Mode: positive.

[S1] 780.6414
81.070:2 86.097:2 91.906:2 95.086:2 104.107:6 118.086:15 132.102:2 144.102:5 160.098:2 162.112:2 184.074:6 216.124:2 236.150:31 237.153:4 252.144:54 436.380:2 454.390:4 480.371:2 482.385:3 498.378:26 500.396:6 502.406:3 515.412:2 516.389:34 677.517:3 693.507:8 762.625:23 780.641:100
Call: By mass alone: 144.102 C7H14NO2+, 118.086 C5H12NO2+, 104.107 C5H14NO+. RT = 13.2 min

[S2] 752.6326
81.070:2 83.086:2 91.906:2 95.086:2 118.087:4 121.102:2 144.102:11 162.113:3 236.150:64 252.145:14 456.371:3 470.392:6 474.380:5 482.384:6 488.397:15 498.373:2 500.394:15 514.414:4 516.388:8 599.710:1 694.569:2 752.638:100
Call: By mass alone: 144.102 C7H14NO2+, 118.087 C5H12NO2+. RT = 13.2 min

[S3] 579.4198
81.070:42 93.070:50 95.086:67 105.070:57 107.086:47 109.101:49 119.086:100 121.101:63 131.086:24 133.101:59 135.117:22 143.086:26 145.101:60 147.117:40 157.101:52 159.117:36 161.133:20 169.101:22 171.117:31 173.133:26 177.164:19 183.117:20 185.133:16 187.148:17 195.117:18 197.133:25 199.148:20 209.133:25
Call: Formula candidates: C41H55O2+ (100% of fragment height). The first would be C41H54O2 as [M+H]+. Under C41H55O2+: main product ions: 145.101 C11H13+, 133.101 C10H13+, 121.101 C9H13+, 119.086 C9H11+, 105.070 C8H9+, 95.086 C7H11+. RT = 13.1 min

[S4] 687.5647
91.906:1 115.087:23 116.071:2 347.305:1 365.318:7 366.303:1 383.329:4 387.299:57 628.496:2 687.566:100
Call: Fragment formulas: 387.299 C22H40N2NaO2+, 115.087 C5H11N2O+. C40H76N2NaO5+; most likely C40H76N2O5 as [M+Na]+. No structure assigned. Likely class: Carboxylic acids and derivatives. RT = 13.3 min.
Structure candidates for C40H76N2O5 [M+Na]+, most likely first: CCCCCCCCC=CCCCCCCCC(=O)OC(CCCCCCCC)CCCCCCCC(=O)NC(CCCN)C(=O)O (0.11); CCCCCCCCC=CCCCCCCCC(=O)OC(CCCCCCCCCCCCCC)CC(=O)NC(CCCN)C(=O)O (in silico) (0.07); none of these (0.82)

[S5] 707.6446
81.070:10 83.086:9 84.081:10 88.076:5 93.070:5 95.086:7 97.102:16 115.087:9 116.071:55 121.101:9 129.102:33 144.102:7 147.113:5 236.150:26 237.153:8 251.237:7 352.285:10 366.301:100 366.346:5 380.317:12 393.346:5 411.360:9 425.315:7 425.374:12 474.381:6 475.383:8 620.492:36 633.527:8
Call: By mass alone: 129.102 C6H13N2O+, 116.071 C5H10NO2+, 97.102 C7H13+, 84.081 C5H10N+, 81.070 C6H9+. RT = 13.2 min

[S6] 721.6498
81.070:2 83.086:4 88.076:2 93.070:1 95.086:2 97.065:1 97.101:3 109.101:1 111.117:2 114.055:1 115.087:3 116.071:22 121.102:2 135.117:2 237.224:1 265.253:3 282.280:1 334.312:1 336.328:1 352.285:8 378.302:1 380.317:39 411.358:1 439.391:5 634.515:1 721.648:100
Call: By mass alone: 116.071 C5H10NO2+, 115.087 C5H11N2O+, 97.101 C7H13+, 95.086 C7H11+, 83.086 C6H11+. RT = 13.1 min

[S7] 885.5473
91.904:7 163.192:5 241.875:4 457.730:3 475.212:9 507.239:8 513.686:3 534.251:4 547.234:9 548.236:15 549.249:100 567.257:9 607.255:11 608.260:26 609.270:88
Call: Ion formula probably C45H83NaO13P+. The call may need more than this one scan. RT = 13.3 min

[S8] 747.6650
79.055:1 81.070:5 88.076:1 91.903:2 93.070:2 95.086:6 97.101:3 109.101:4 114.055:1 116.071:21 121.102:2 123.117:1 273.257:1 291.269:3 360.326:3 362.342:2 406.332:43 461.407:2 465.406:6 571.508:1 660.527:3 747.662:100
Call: By mass alone: 116.071 C5H10NO2+, 109.101 C8H13+, 97.101 C7H13+, 95.086 C7H11+, 81.070 C6H9+. RT = 13.2 min

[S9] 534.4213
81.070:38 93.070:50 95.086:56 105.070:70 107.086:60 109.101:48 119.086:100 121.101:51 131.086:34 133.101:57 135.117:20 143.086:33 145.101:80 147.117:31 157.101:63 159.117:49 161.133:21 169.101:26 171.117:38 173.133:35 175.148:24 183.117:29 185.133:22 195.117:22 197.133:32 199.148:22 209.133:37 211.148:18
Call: By mass alone: 157.101 C12H13+, 145.101 C11H13+, 119.086 C9H11+, 107.086 C8H11+, 105.070 C8H9+. RT = 13.0 min

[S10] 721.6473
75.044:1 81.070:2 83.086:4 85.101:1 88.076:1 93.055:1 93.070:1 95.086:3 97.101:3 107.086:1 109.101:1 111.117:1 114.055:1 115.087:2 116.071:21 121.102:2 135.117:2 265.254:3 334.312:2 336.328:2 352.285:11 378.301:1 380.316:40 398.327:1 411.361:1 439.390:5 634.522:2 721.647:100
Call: Formula candidates: C44H85N2O5+ (97% of fragment height). By mass alone: 116.071 C5H10NO2+, 97.101 C7H13+, 95.086 C7H11+, 83.086 C6H11+, 81.070 C6H9+. RT = 13.2 min

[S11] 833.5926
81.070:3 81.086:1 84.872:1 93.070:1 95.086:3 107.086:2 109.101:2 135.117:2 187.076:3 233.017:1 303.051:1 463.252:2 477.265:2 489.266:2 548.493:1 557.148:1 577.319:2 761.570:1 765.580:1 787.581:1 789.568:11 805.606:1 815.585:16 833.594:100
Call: By mass alone: 135.117 C10H15+, 109.101 C8H13+, 107.086 C8H11+, 95.086 C7H11+, 81.070 C6H9+. RT = 13.2 min

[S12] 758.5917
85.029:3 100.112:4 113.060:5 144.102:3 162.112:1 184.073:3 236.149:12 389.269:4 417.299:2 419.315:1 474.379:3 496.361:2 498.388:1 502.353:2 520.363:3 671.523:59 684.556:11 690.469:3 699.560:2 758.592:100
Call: Ion formula probably C44H81NNaO7+. Another ion of the same compound would help confirm this. RT = 13.3 min

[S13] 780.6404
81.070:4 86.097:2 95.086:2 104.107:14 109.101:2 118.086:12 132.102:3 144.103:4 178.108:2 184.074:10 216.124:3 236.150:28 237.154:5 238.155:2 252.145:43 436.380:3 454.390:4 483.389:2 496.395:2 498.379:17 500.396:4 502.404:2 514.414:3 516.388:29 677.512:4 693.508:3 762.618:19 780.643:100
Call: By mass alone: 144.103 C7H14NO2+, 132.102 C6H14NO2+, 118.086 C5H12NO2+, 104.107 C5H14NO+, 81.070 C6H9+. RT = 13.0 min

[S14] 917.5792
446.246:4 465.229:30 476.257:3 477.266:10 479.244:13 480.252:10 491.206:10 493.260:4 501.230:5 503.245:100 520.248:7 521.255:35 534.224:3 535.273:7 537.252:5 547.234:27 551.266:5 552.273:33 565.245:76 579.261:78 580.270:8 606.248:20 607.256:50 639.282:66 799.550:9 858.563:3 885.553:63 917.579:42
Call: Ion formula probably C56H77N4O7+. RT = 13.3 min.
Structure candidates for C56H76N4O7 [M+H]+, most likely first: C=Cc1c(C)c2cc3nc(c4c5nc(cc6[nH]c(cc1[nH]2)c(C)c6CC)C(C)=C5C(=O)OC4(OC)C(=O)OC)C(CCC(=O)OCC=C(C)CCCC(C)CCCC(C)CCCC(C)C)C3C (0.27); C=Cc1c2[nH]c(c1C)C=C1N=C(C(=C(O)C(=O)OC)C3=NC(=CC4=NC(=C2)C(C)=C4CC)C(C)=C3C(=O)OC)C(CCC(=O)OCC=C(C)CCCC(C)CCCC(C)CCCC(C)C)C1C (0.04); none of these (0.69)

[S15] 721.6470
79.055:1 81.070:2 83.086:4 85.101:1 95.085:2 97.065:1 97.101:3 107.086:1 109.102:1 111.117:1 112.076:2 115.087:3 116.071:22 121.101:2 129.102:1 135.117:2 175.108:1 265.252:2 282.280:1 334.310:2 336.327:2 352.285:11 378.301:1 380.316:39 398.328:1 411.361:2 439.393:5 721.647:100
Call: Formula candidates: C44H85N2O5+ (91% of fragment height). By mass alone: 116.071 C5H10NO2+, 115.087 C5H11N2O+, 97.101 C7H13+, 95.085 C7H11+, 83.086 C6H11+. RT = 13.0 min

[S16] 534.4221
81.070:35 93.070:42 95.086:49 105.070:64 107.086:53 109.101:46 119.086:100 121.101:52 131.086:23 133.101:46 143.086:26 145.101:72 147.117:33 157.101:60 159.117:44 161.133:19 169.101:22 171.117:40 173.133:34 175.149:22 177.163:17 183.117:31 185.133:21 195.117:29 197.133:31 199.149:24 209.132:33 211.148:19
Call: By mass alone: 157.101 C12H13+, 145.101 C11H13+, 119.086 C9H11+, 107.086 C8H11+, 105.070 C8H9+. RT = 13.2 min

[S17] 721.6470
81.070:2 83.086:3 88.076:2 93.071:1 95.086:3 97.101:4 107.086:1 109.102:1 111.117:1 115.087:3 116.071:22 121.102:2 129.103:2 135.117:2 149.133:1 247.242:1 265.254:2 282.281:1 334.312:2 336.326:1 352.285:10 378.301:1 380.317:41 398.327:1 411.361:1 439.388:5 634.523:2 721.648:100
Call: Formula candidates: C44H85N2O5+ (87% of fragment height). By mass alone: 116.071 C5H10NO2+, 115.087 C5H11N2O+, 97.101 C7H13+, 95.086 C7H11+, 83.086 C6H11+. RT = 13.1 min

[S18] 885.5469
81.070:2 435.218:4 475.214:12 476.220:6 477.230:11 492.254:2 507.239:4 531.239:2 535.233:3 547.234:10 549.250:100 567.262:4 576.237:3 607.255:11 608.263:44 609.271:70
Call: Ion formula probably C45H83NaO13P+. The call may need more than this one scan. RT = 13.1 min

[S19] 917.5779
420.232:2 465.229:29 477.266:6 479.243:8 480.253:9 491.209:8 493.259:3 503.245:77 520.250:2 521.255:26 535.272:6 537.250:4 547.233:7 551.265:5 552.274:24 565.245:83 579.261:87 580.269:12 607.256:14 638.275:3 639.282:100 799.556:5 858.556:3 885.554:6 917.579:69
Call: Assigned ions: 639.282 C36H39N4O7+, 579.261 C34H35N4O5+. Ion formula probably C56H77N4O7+. RT = 13.1 min.
Structure candidates for C56H76N4O7 [M+H]+, most likely first: C=Cc1c(C)c2cc3nc(c4c5nc(cc6[nH]c(cc1[nH]2)c(C)c6CC)C(C)=C5C(=O)OC4(OC)C(=O)OC)C(CCC(=O)OCC=C(C)CCCC(C)CCCC(C)CCCC(C)C)C3C (0.27); C=Cc1c2[nH]c(c1C)C=C1N=C(C(=C(O)C(=O)OC)C3=NC(=CC4=NC(=C2)C(C)=C4CC)C(C)=C3C(=O)OC)C(CCC(=O)OCC=C(C)CCCC(C)CCCC(C)CCCC(C)C)C1C (0.04); none of these (0.69)

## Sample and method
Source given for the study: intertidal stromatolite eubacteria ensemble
Acquired on: Q Exactive
Preparation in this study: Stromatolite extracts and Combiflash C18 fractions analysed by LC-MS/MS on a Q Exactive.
Flag: 10
Material: stromatolite
Setting: intertidal pool
Dataset: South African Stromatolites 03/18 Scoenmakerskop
